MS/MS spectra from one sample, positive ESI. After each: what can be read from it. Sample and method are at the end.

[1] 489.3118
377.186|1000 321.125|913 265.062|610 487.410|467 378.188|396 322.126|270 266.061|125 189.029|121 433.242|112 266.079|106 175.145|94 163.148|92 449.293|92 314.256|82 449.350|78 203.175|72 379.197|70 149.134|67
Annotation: Ion formula probably C29H46O4P+. Elutes at 513 s.

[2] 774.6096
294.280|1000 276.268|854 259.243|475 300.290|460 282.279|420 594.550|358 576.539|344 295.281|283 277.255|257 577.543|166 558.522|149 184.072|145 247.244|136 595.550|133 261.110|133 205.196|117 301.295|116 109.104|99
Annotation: Likely the lipid HexCer 37:1;O4 (C43H83NO10, [M+H]+). Confidence 0.88. Elutes at 514 s.
Assigned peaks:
205.196 = C15H25+
247.244 = C18H31+
259.243 = C19H31+
276.268 = C19H34N+
277.255 = C19H33O+
282.279 = C18H36NO+
294.280 = C19H36NO+
300.290 = C18H38NO2+
576.539 = C37H70NO3+
594.550 = C37H72NO4+

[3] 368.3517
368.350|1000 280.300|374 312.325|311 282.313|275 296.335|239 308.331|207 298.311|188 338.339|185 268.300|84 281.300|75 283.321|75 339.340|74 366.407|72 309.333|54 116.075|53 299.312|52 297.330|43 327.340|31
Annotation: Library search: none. Formula: undetermined. Neutral losses: C2H4O2 to 308.331. Elutes at 519 s.

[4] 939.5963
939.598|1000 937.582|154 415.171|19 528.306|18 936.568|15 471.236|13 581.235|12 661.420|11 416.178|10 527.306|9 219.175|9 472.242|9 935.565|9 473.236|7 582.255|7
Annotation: Ion formula probably C56H84NaO10+. This ion alone may not settle the call. Elutes at 522 s.

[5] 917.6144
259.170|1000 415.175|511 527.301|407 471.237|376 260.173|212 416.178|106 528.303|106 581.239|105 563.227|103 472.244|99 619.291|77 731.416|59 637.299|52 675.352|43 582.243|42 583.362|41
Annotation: Likely CC(C)(C)c1cc(CCC(=O)OCC(CO)(COC(=O)CCc2cc(C(C)(C)C)c(O)c(C(C)(C)C)c2)COC(=O)CCc2cc(C(C)(C)C)c(O)c(C(C)(C)C)c2)cc(C(C)(C)C)c1O (C56H84O10, [M+H]+). Confidence 0.73. Elutes at 522 s.
Assigned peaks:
259.170 = C17H23O2+
415.175 = C23H27O7+
471.237 = C27H35O7+
527.301 = C31H43O7+
563.227 = C32H35O9+
581.239 = C32H37O10+
583.362 = C35H51O7+
619.291 = C36H43O9+
637.299 = C36H45O10+
675.352 = C40H51O9+
731.416 = C44H59O9+
Chance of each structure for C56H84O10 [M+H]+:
CC(C)(C)c1cc(CCC(=O)OCC(CO)(COC(=O)CCc2cc(C(C)(C)C)c(O)c(C(C)(C)C)c2)COC(=O)CCc2cc(C(C)(C)C)c(O)c(C(C)(C)C)c2)cc(C(C)(C)C)c1O, p=0.73
not listed, p=0.27

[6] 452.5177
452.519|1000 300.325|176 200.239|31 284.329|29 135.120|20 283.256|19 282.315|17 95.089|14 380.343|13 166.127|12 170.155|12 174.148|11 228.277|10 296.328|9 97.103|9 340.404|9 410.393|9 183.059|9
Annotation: Ion formula probably C31H66N+. Elutes at 522 s.

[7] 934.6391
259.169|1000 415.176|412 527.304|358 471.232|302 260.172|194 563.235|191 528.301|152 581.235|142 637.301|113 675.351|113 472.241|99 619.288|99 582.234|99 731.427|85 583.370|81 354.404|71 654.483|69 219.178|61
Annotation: Ion formula probably C56H88NO10+. This ion alone may not settle the call. Confidence 0.79. Elutes at 522 s.
Assigned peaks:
259.169 = C17H23O2+
415.176 = C23H27O7+
471.232 = C34H31O2+
527.304 = C31H43O7+
582.234 = C31H36NO10+
637.301 = C36H45O10+

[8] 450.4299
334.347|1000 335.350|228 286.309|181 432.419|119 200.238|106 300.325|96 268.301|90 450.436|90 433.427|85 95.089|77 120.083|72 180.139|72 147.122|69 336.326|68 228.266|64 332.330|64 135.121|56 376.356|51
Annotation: Ion formula probably C29H56NO2+. Confidence 0.63. Elutes at 525 s.
Assigned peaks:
180.139 = C11H18NO+
200.238 = C13H30N+
268.301 = C18H38N+
300.325 = C19H42NO+
332.330 = C23H42N+
334.347 = C23H44N+
336.326 = C22H42NO+
432.419 = C29H54NO+
450.436 = C29H56NO2+ (precursor)

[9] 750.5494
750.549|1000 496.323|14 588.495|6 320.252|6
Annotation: C41H77NNaO9+; most likely C41H77NO9 as [M+Na]+. No structure assigned. Likely class: Sphingolipids. Confidence 0.84. Elutes at 526 s.
Assigned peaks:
320.252 = C24H32+•
496.323 = C25H47NNaO7+
588.495 = C35H67NNaO4+
750.549 = C41H77NNaO9+ (precursor)

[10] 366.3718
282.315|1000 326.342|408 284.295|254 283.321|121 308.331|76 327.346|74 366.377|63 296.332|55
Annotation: C24H48NO+; most likely C24H47NO as [M+H]+. No structure assigned. Confidence 0.75. Elutes at 527 s.
Assigned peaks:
282.315 = C19H40N+
284.295 = C18H38NO+
296.332 = C20H42N+
308.331 = C21H42N+
326.342 = C21H44NO+
366.377 = C24H48NO+ (precursor)

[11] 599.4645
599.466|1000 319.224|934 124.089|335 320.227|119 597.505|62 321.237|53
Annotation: Ion formula probably C36H64NaO5+. This ion alone may not settle the call. Confidence 0.79. Elutes at 530 s.
Assigned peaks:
319.224 = C18H32NaO3+
599.466 = C36H64NaO5+ (precursor)

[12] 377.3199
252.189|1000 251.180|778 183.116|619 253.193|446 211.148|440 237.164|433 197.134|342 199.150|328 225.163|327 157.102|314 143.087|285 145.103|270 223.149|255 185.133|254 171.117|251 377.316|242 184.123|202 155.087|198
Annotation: Ion formula probably C28H41+. Confidence 0.73. Elutes at 536 s.
Assigned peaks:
143.087 = C11H11+
157.102 = C12H13+
171.117 = C13H15+
183.116 = C14H15+
185.133 = C14H17+
197.134 = C15H17+
199.150 = C15H19+
211.148 = C16H19+
223.149 = C17H19+
237.164 = C18H21+
251.180 = C19H23+
252.189 = C19H24+•
Chance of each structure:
CC(C)C(C)C=CC(C)C1CC=C2C3=C(CCC21C)C1(C)CCC(O)CC1=CC3 as [M+H-H2O]+, p=0.08
CC(C)C(C)C=CC(C)C1CCC2C3=CC=C4C=CCCC4(C)C3=CCC21C as [M+H]+, p=0.07
not listed, p=0.85

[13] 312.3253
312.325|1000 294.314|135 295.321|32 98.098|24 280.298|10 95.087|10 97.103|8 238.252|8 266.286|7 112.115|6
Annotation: Ion formula probably C20H42NO+. This scan alone may not settle the call. Elutes at 538 s.

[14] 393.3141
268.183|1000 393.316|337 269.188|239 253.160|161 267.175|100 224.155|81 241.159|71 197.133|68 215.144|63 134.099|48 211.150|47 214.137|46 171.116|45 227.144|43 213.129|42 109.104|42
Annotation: Ion formula probably C28H41O+. This scan alone may not settle the call. Confidence 0.85. Elutes at 538 s.
Assigned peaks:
197.133 = C15H17+
211.150 = C16H19+
213.129 = C15H17O+
215.144 = C15H19O+
227.144 = C16H19O+
241.159 = C17H21O+
253.160 = C18H21O+
267.175 = C19H23O+
268.183 = C19H24O+•
393.316 = C28H41O+ (precursor)
Chance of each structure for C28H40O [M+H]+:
Ergosta-4,6,8(14),22-tetraen-3-one, CC(C)C(C)C=CC(C)C1CCC2=C3C=CC4=CC(=O)CCC4(C)C3CCC21C, p=0.17
CC(C)C(C)C=CC(C)C1CCC2C3C=CC4=CC(=O)CCC4(C)C3=CCC12C, p=0.09
24-methylenecholesta-4,6,8(14)-trien-3-one, C=C(CCC(C)C1CCC2=C3C=CC4=CC(=O)CCC4(C)C3CCC21C)C(C)C, p=0.04
not listed, p=0.70

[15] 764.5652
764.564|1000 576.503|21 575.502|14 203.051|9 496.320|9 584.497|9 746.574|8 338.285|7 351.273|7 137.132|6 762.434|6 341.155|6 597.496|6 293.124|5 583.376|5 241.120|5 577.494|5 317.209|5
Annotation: Tentatively the lipid HexCer 36:2;O3 (C42H79NO9, [M+Na]+). Confidence 0.54. Elutes at 541 s.
Assigned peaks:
137.132 = C10H17+
293.124 = C12H21O8+
317.209 = C18H30NaO3+
351.273 = C18H39O6+
576.503 = C36H66NO4+
764.564 = C42H79NNaO9+ (precursor)

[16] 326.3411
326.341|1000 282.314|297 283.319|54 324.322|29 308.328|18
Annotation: Ion formula probably C21H44NO+. This scan alone may not settle the call. Elutes at 542 s.

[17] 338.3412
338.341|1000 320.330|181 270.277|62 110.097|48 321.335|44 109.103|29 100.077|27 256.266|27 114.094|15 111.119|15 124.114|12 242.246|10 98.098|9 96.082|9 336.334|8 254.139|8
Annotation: The ion is C22H44NO+. This scan alone may not settle the call. Elutes at 542 s.

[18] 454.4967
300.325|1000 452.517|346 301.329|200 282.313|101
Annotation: Ion formula probably C30H64NO+. Confidence 0.81. Elutes at 544 s.
Assigned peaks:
300.325 = C19H42NO+

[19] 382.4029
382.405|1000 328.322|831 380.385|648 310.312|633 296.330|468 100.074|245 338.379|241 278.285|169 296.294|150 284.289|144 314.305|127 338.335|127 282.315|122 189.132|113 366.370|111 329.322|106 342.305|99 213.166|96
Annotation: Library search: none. Formula: undetermined. Elutes at 545 s.

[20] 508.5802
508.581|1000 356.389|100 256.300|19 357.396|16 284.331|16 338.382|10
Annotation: Ion formula probably C35H74N+. This scan alone may not settle the call. Elutes at 546 s.

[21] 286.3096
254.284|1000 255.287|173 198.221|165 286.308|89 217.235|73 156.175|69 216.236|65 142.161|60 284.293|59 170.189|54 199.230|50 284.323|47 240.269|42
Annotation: C18H40NO+; most likely C18H39NO as [M+H]+. No structure assigned. This scan alone may not settle the call. Confidence 0.91. Elutes at 547 s.
Assigned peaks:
156.175 = C10H22N+
240.269 = C16H34N+
254.284 = C17H36N+
286.308 = C18H40NO+ (precursor)

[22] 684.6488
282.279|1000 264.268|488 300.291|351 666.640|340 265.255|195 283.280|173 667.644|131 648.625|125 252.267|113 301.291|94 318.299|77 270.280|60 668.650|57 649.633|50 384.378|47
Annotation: Tentatively the lipid Cer 42:0;O4 (C42H85NO5, [M+H]+). Confidence 0.53. Elutes at 551 s.
Assigned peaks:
264.268 = C18H34N+
270.280 = C17H36NO+
282.279 = C18H36NO+
300.291 = C18H38NO2+
318.299 = C18H40NO3+
666.640 = C42H84NO4+

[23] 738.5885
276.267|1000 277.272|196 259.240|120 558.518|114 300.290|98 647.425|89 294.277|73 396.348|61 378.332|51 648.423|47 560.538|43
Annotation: The ion is C43H80NO8+. This scan alone may not settle the call. Elutes at 555 s.

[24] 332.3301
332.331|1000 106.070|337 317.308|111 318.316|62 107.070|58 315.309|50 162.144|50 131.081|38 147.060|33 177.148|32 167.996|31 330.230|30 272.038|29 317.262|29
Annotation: The ion is C23H42N+. Elutes at 556 s.

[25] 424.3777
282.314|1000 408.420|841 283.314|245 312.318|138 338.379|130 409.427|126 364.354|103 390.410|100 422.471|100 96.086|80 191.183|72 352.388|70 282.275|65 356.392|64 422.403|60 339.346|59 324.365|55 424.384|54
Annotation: Ion formula probably C26H50NO3+. Some main peaks are unassigned, so the spectrum may be mixed. Elutes at 557 s.

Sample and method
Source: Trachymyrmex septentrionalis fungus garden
Instrument: maXis
Run details: extract: dichloromethane:methanol 2:1; material: fungus garden; method: C18 reversed phase, ESI positive, maXis Q-TOF
Title: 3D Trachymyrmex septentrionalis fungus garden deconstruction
